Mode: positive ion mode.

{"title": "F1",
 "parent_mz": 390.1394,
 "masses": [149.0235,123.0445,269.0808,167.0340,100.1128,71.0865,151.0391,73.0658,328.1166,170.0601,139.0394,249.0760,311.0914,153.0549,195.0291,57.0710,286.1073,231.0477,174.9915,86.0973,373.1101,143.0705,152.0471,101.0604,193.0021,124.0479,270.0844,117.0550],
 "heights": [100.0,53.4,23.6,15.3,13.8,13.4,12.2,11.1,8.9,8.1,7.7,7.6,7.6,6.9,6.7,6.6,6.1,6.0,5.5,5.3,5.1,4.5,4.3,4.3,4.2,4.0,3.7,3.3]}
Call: Ion formula probably C16H24NO10+. Estimated probability 0.63. Eluted at 2.5 min.
Assigned peaks: 57.0710 C4H9+ | 71.0865 C5H11+ | 73.0658 C4H9O+ | 86.0973 C5H12N+ | 100.1128 C6H14N+ | 101.0604 C5H9O2+ | 123.0445 C7H7O2+ | 139.0394 C7H7O3+ | 149.0235 C8H5O3+ | 151.0391 C8H7O3+ | 153.0549 C8H9O3+ | 167.0340 C8H7O4+ | 170.0601 C11H8NO+ | 195.0291 C9H7O5+ (loss of C7H17NO5) | 249.0760 C13H13O5+ (loss of C3H11NO5)

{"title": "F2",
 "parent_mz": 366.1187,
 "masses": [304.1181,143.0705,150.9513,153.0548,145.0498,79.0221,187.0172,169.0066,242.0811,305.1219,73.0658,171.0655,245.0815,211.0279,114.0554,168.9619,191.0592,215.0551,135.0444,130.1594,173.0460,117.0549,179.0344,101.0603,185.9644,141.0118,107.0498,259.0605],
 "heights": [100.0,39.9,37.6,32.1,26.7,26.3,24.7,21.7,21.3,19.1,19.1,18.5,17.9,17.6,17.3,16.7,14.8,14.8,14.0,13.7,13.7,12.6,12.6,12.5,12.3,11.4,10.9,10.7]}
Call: Ion formula probably C17H20NO8+. This ion alone may not settle the call. Estimated probability 0.74. Eluted at 2.5 min.
Assigned peaks: 73.0658 C4H9O+ | 101.0603 C5H9O2+ | 107.0498 C7H7O+ | 117.0549 C5H9O3+ | 135.0444 C8H7O2+ | 145.0498 C6H9O4+ | 153.0548 C8H9O3+ | 171.0655 C8H11O4+ (loss of C9H9NO4) | 173.0460 C7H9O5+ (loss of C10H11NO3) | 179.0344 C9H7O4+ (loss of C8H13NO4) | 191.0592 C10H9NO3+• | 215.0551 C9H11O6+ (loss of C8H9NO2) | 242.0811 C14H12NO3+ (loss of C3H8O5) | 245.0815 C14H13O4+ (loss of C3H7NO4) | 259.0605 C14H11O5+ (loss of C3H9NO3) | 304.1181 C16H18NO5+ (loss of CH2O3)

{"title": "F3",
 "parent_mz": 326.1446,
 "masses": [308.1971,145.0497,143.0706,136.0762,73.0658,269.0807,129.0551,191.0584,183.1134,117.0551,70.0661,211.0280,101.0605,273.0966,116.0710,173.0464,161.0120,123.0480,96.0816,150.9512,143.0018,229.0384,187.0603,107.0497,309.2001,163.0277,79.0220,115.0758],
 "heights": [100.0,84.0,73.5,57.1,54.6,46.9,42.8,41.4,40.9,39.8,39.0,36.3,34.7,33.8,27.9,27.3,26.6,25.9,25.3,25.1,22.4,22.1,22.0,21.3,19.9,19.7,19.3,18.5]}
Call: Ion formula probably C12H24NO9+. This ion alone may not settle the call. Estimated probability 0.80. Eluted at 2.5 min.
Assigned peaks: 70.0661 C4H8N+ | 73.0658 C4H9O+ | 96.0816 C6H10N+ | 101.0605 C5H9O2+ | 107.0497 C7H7O+ | 115.0758 C6H11O2+ | 116.0710 C5H10NO2+ | 117.0551 C5H9O3+ | 129.0551 C6H9O3+ (loss of C6H15NO6) | 136.0762 C8H10NO+ (loss of C4H14O8) | 145.0497 C6H9O4+ (loss of C6H15NO5) | 163.0277 C8H5NO3+• | 191.0584 C10H9NO3+• | 273.0966 C12H17O7+ (loss of 2 H2O + NH3)

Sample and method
Species: Fusarium fujikuroi
Mass spectrometer: Q Exactive
Sample: treatment: conditioned medium of R. solanacearum GMI1000 (ralsolamycin producer); medium: high-nitrogen ICI medium (60 mM NH4NO3); material: culture extract
Dataset: Fusarium
Accession: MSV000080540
